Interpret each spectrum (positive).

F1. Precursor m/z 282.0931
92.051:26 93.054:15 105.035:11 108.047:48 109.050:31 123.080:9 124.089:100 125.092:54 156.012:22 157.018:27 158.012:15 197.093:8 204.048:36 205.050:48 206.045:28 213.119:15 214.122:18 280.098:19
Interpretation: Precursor loses C6H6 to 204.048. By mass alone: 93.054 C3H9O3+. RT = 2.6 min

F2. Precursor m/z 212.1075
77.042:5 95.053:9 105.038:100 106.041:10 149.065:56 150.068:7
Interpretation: Ranked ion formulas (unconfirmed): C6H18N3O3S+ 0.38. RT = 3.7 min

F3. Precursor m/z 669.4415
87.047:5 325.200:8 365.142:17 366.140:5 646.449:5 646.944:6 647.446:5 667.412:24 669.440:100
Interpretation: Tentative composition C35H67NaO8P+. This ion alone may not settle the call. RT = 9.3 min

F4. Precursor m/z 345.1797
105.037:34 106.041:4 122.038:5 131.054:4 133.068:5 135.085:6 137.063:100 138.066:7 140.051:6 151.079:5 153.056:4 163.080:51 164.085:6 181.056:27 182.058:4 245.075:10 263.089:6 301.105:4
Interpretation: Tentative composition C19H25N2O4+. This scan alone may not settle the call. Some main peaks are unassigned, so the spectrum may be mixed. RT = 3.4 min

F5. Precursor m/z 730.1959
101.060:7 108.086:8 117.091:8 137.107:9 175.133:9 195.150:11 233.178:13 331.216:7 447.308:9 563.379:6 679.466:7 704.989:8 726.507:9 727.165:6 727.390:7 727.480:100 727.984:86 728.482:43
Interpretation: No confident match or formula. RT = 9.6 min

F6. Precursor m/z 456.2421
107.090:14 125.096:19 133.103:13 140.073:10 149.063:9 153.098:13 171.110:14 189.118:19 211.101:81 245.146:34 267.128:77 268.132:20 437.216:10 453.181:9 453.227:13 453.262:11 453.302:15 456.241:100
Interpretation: By mass alone: 140.073 C7H10NO2+. Ranked ion formulas (unconfirmed): C23H38NO6S+ 0.17. RT = 4.8 min

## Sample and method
Source: Homo sapiens
Acquired on: maXis
Preparation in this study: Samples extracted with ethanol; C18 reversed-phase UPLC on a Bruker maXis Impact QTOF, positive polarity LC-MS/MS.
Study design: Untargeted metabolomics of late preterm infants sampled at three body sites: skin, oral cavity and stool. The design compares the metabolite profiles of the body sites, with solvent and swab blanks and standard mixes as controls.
Method: C18 RP-UPLC maXis Impact positive mode
Material: skin swab
Clinical group: healthy late preterm infant
